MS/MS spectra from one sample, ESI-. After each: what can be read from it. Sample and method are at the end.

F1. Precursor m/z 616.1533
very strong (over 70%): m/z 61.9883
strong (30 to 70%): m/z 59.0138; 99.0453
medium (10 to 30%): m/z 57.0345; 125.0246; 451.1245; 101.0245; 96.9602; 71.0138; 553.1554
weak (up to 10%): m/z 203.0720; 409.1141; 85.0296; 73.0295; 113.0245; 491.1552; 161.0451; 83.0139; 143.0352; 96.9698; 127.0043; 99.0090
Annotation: Ranked ion formulas (unconfirmed): C25H30NO17- (score 0.38, explains 93%). By mass alone: 125.0246 C6H5O3-, 101.0245 C4H5O3-, 99.0453 C5H7O2-, 71.0138 C3H3O2-, 59.0138 C2H3O2-, 57.0345 C3H5O-. Energy setting: 27.5.

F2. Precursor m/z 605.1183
very strong (over 70%): m/z 96.9602 [HO4S-]
strong (30 to 70%): m/z 519.1172 [C21H27O13S- loss of C3H2O3]; 561.1288 [C23H29O14S- loss of CO2]; 605.1181 [C24H29O16S- (precursor)]
weak (up to 10%): m/z 562.1319; 59.0138 [C2H3O2-]; 520.1210; 259.0971 [C15H15O4-]; 241.0019 [C6H9O8S-]; 79.9574; 561.3157; 80.9653; 71.0138; 215.1077
Annotation: Tentative composition C24H29O16S-. (p = 0.58). Energy setting: 27.5.

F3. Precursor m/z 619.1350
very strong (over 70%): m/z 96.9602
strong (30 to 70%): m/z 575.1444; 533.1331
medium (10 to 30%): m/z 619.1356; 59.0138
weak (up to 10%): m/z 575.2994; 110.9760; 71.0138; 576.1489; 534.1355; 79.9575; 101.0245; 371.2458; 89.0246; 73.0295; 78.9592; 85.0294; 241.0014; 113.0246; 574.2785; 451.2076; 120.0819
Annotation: By mass alone: 71.0138 C3H3O2-, 59.0138 C2H3O2-. Energy setting: 27.5.

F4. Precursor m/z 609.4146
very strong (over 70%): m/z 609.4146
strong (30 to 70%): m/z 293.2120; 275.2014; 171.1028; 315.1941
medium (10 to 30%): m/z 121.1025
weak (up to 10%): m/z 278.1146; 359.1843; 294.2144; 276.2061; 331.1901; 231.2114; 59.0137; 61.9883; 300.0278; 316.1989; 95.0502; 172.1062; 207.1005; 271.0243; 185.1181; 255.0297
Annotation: By mass alone: 171.1028 C9H15O3-, 121.1025 C9H13-, 59.0137 C2H3O2-. Energy setting: 27.5.

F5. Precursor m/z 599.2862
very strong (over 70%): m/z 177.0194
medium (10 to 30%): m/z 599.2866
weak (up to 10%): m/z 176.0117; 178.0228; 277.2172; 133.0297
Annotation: Ranked ion formulas (unconfirmed): C34H39N4O6- (score 0.10, explains 100%). Energy setting: 27.5.

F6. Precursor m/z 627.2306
very strong (over 70%): m/z 195.0664 [C10H11O4-]; 165.0559 [C9H9O3-]; 59.0138 [C2H3O2-]
strong (30 to 70%): m/z 150.0324 [C8H6O3-•]; 229.1445 [C12H21O4-]; 357.1342 [C20H21O6-]; 405.1552 [C21H25O8-]; 209.0819 [C11H13O4-]
medium (10 to 30%): m/z 149.0247 [C8H5O3-]; 194.0583 [C10H10O4-•]; 179.0352 [C9H7O4-]
weak (up to 10%): m/z 415.1453 [C15H27O13-]; 164.0483; 342.1108; 358.1373; 397.1352 [C15H25O12-]; 161.0249 [C9H5O3-]; 71.0137 [C3H3O2-]; 176.0487; 122.0375; 180.0427; 166.0590
Annotation: [M+CH3COO]- of C27H36O13; a weak lead is Citrusin B, COc1cc(C(O)C(CO)Oc2c(OC)cc(C=CCO)cc2OC)ccc1OC1OC(CO)C(O)C(O)C1O or something close to it. (p = 0.52). Energy setting: 27.5.
Candidates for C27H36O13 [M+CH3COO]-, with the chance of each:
- Citrusin B, COc1cc(C(O)C(CO)Oc2c(OC)cc(C=CCO)cc2OC)ccc1OC1OC(CO)C(O)C(O)C1O (38%)
- none of these (62%)

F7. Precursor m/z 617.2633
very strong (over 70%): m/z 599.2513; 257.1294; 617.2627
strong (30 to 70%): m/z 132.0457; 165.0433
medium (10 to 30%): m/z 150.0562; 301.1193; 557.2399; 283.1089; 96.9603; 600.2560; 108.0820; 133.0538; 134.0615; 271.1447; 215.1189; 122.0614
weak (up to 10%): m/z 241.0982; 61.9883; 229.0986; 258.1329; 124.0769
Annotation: By mass alone: 124.0769 C7H10NO-, 122.0614 C7H8NO-, 108.0820 C7H10N-. Energy setting: 27.5.

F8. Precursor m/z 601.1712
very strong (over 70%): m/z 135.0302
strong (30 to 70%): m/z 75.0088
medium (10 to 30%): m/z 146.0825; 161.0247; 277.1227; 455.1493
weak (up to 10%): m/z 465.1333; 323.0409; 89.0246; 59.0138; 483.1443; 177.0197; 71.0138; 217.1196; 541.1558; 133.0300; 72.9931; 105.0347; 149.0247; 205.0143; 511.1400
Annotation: Ranked ion formulas (unconfirmed): C21H33N2O18- (score 0.19, explains 97%). By mass alone: 146.0825 C6H12NO3-, 89.0246 C3H5O3-, 75.0088 C2H3O3-, 59.0138 C2H3O2-. Energy setting: 27.5.

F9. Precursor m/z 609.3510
very strong (over 70%): m/z 505.3374 [C26H49O9-]; 59.0138 [C2H3O2-]
medium (10 to 30%): m/z 71.0138 [C3H3O2-]; 523.3481 [C26H51O10- loss of C3H2O3]; 506.3406; 300.0275; 113.0246 [C5H5O3-]; 101.0245 [C4H5O3-]; 361.2954 [C20H41O5-]; 85.0296 [C4H5O2-]
weak (up to 10%): m/z 271.0249; 88.9881 [C2HO4-]; 87.0088 [C3H3O3-]; 211.1341 [C12H19O3-]; 301.0344; 73.0294 [C3H5O2-]; 61.9883; 565.3609 [C28H53O11- loss of CO2]; 255.0296; 89.0245 [C3H5O3-]; 397.1325; 83.0137 [C4H3O2-]
Annotation: C29H53O13-; most likely C29H54O13 as [M-H]-. No structure assigned. (p = 0.85). Energy setting: 27.5.

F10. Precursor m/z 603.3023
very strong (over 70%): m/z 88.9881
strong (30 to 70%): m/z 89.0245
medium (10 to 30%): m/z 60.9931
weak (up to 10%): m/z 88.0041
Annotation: Ranked ion formulas (unconfirmed): C30H43N4O9- (score 0.12, explains 95%). By mass alone: 89.0245 C3H5O3-. Energy setting: 27.5.

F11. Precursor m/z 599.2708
very strong (over 70%): m/z 351.2175 [C20H31O5-]
medium (10 to 30%): m/z 99.0452 [C5H7O2-]; 599.2720 [C29H43O13- (precursor)]; 96.9602; 61.9883; 352.2209; 59.0137 [C2H3O2-]
weak (up to 10%): m/z 71.0139 [C3H3O2-]; 73.0296 [C3H5O2-]; 189.0039 [C6H5O7-]; 285.1248; 127.0040 [C5H3O4-]; 57.0343 [C3H5O-]; 69.0347 [C4H5O-]; 333.2058; 101.0241 [C4H5O3-]; 99.0087; 432.1915; 555.2838; 122.0610; 155.0712; 113.0245
Annotation: Tentative composition C29H43O13-. (p = 0.65). Energy setting: 27.5.

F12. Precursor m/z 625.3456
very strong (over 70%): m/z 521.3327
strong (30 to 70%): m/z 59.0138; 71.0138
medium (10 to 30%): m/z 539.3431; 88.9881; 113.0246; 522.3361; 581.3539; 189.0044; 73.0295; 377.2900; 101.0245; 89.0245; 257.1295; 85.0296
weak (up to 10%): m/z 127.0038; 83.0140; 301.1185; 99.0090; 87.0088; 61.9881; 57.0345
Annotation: Ranked ion formulas (unconfirmed): C30H49N4O10- (score 0.11, explains 92%). By mass alone: 127.0038 C5H3O4-, 113.0246 C5H5O3-, 101.0245 C4H5O3-, 99.0090 C4H3O3-, 89.0245 C3H5O3-, 85.0296 C4H5O2-, 83.0140 C4H3O2-, 73.0295 C3H5O2-, 71.0138 C3H3O2-, 59.0138 C2H3O2-. Energy setting: 27.5.

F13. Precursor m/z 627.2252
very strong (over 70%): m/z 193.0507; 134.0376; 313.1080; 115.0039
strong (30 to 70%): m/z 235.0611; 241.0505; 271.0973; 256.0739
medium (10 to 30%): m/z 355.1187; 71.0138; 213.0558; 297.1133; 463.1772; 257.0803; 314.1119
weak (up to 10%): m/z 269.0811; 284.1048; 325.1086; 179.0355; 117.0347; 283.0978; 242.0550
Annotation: Possibly a dimer of the ion at 313.1080. By mass alone: 115.0039 C4H3O4-, 71.0138 C3H3O2-. Energy setting: 27.5.

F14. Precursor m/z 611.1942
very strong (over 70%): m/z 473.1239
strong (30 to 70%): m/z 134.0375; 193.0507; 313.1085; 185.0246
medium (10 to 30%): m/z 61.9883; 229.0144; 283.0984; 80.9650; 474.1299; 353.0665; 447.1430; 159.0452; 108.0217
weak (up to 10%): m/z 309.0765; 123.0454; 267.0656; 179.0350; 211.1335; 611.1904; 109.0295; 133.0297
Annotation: By mass alone: 123.0454 C7H7O2-, 109.0295 C6H5O2-. Energy setting: 27.5.

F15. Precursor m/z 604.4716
very strong (over 70%): m/z 568.4952 [C34H66NO5- loss of HCl]
medium (10 to 30%): m/z 569.4979; 225.2226 [C15H29O-]; 604.4695 [C34H67ClNO5- (precursor)]; 271.2278 [C16H31O3-]
weak (up to 10%): m/z 253.2167 [C16H29O2-]; 223.2071; 314.2708; 270.2444; 70.9525; 265.2168; 326.2719
Annotation: Tentatively the lipid Cer 34:1;O4 (C34H67NO5, [M+Cl]-). (p = 0.69). Energy setting: 27.5.

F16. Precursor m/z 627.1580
very strong (over 70%): m/z 177.0194 [C9H5O4-]
medium (10 to 30%): m/z 483.1143 [C21H23O13-]; 339.0719 [C15H15O9-]; 381.0827 [C17H17O10-]; 176.0116
weak (up to 10%): m/z 57.0345 [C3H5O-]; 59.0138 [C2H3O2-]; 178.0227; 484.1172; 525.1240 [C23H25O14-]; 321.0611 [C15H13O8-]; 99.0453; 61.9883; 421.1157
Annotation: Tentative composition C27H31O17-. (p = 0.57). Energy setting: 27.5.

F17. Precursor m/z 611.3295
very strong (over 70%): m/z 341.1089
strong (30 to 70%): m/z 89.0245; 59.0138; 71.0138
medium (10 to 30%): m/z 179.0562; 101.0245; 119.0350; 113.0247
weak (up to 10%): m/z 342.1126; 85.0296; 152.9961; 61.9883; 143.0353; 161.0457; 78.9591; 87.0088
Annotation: By mass alone: 113.0247 C5H5O3-, 101.0245 C4H5O3-, 89.0245 C3H5O3-, 85.0296 C4H5O2-, 71.0138 C3H3O2-, 59.0138 C2H3O2-. Energy setting: 27.5.

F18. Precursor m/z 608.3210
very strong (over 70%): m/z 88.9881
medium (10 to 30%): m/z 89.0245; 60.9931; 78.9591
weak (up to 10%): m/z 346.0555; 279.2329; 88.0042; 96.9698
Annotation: Ranked ion formulas (unconfirmed): C28H51NO11P- (score 0.64, explains 96%). The first would be C28H52NO11P as [M-H]-. Under C28H51NO11P-: main product ions: 346.0555 C9H17NO11P-, 279.2329 C18H31O2-, 89.0245 C3H5O3-, 88.9881 C2HO4-, 78.9591 O3P-, 60.9931 CHO3-. Energy setting: 27.5.

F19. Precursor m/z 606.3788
very strong (over 70%): m/z 307.2642 [C20H35O2-]; 532.3405 [C27H51NO7P- loss of C3H6O2]
medium (10 to 30%): m/z 78.9591 [O3P-]; 59.0138 [C2H3O2-]; 533.3434; 308.2677
weak (up to 10%): m/z 224.0690 [C7H15NO5P-]; 152.9963; 168.0435; 242.0789
Annotation: Tentatively the lipid LPC 20:2 (C28H54NO7P, [M+CH3COO]-). (p = 0.66). Energy setting: 27.5.

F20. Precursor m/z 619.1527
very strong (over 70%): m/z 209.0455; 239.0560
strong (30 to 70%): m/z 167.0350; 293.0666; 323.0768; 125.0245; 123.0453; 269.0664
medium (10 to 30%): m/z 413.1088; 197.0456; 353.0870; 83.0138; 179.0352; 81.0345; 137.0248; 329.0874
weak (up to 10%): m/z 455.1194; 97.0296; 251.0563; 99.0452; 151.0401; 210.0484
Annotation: Ranked ion formulas (unconfirmed): C25H31O18- (score 0.33, explains 100%). By mass alone: 125.0245 C6H5O3-, 123.0453 C7H7O2-, 99.0452 C5H7O2-, 97.0296 C5H5O2-, 83.0138 C4H3O2-, 81.0345 C5H5O-. Energy setting: 27.5.

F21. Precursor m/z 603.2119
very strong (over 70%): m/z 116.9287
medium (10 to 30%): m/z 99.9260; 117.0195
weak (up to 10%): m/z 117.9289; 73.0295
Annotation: By mass alone: 117.0195 C4H5O4-, 73.0295 C3H5O2-. Energy setting: 27.5.

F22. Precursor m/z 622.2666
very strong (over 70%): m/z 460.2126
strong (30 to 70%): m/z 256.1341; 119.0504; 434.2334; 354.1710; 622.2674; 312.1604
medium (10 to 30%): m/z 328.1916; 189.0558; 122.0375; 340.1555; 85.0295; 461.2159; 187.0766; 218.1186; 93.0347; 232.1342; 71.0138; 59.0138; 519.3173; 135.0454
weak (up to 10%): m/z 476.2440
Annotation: Ranked ion formulas (unconfirmed): C34H40NO10- (score 0.24, explains 93%); C31H44NO10S- (score 0.11, explains 97%). By mass alone: 93.0347 C6H5O-, 85.0295 C4H5O2-, 71.0138 C3H3O2-, 59.0138 C2H3O2-. Energy setting: 27.5.

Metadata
Species named by the depositors: Coriandrum sativum
MS platform: Q Exactive
Dataset: Reference metabolome of Coriandrum sativum, several tissues, redundant spectra removed
